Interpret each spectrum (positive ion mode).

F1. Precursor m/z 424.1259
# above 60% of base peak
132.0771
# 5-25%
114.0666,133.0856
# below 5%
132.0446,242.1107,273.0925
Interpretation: By mass alone: 114.0666 C4H8N3O+. Formula candidates: C20H18N5O6+ (79% of fragment height). It comes off at 2.3 min.

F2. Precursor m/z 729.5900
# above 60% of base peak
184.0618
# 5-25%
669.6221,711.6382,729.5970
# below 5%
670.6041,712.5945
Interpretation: Best ion formula, uncertain: C41H82N2O6P+. A better scan would help confirm this. It comes off at 18.8 min.

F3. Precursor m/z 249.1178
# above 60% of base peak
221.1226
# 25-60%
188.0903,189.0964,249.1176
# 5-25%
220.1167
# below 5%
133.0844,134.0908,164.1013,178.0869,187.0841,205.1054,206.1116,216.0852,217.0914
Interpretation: Mass differences fit CO to 221.1226, C2H4O2 to 189.0964. It comes off at 3.0 min.

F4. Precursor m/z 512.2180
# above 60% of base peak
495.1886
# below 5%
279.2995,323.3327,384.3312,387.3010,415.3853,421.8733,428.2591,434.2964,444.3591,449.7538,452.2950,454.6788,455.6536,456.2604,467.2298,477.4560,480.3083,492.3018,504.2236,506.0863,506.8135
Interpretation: Best ion formula, uncertain: C25H31ClN7O3+. It comes off at 4.6 min.

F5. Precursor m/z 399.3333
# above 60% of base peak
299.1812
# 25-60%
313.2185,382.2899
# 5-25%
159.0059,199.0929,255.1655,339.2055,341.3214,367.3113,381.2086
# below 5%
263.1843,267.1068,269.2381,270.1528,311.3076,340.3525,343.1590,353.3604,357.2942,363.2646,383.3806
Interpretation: Composition C21H43N4O3+; not identified further. A better scan would help confirm this. It comes off at 7.2 min.

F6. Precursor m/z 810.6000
# above 60% of base peak
184.0325
# 25-60%
792.6398
# 5-25%
185.0312,629.6097 [C39H81O5+],630.6359,648.6604,751.5801,793.5449,810.6107 [C46H85NO8P+ precursor]
# below 5%
186.0874,522.2474,627.5420,628.6832,647.6853,750.7162
Interpretation: A weak lead: PC 38:4, C46H84NO8P, [M+H]+. A better scan would help confirm this. Confidence 0.64. It comes off at 19.4 min.

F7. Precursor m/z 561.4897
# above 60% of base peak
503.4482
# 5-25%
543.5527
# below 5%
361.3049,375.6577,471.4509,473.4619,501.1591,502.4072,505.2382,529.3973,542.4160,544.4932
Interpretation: Formula candidates: C36H65O4+ (39% of fragment height). It comes off at 11.2 min.

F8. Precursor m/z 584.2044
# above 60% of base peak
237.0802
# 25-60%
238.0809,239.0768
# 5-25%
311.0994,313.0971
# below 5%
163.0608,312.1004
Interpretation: Formula candidates: C27H35N3NaO8S+ (100% of fragment height). It comes off at 14.3 min.

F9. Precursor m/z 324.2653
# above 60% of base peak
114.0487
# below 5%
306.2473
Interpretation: Best ion formula, uncertain: C18H34N3O2+. Some main peaks are unassigned, so the spectrum may be mixed. It comes off at 8.7 min.

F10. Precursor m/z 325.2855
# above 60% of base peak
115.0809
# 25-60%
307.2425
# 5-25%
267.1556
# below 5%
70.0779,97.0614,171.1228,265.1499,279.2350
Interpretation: Best ion formula, uncertain: C19H37N2O2+. Some main peaks are unassigned, so the spectrum may be mixed. It comes off at 7.2 min.

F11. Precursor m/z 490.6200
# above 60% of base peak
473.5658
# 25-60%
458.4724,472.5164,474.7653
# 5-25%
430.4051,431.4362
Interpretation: Likely inorganic or metal-containing ion. Confidence 0.65. It comes off at 10.3 min.

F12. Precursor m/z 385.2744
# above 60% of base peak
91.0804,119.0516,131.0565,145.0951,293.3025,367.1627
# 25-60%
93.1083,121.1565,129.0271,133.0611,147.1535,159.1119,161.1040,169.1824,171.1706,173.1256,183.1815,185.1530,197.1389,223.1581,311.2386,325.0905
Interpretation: Best ion formula, uncertain: C25H37O3+. It comes off at 17.6 min.

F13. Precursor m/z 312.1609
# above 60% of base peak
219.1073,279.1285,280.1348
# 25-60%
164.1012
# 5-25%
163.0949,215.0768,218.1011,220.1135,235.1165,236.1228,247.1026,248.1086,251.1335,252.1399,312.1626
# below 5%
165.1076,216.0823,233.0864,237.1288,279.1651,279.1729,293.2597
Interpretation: Mass differences fit CH4O to 280.1348, C2H4O2 to 252.1399. It comes off at 3.1 min.

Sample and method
Source: Homo sapiens
MS platform: LTQ Velos ETD
Sample metadata: material: cerebrospinal fluid; method: LC-MS/MS lipidomics, positive mode; clinical group: reference population, no known metabolic disease
Study: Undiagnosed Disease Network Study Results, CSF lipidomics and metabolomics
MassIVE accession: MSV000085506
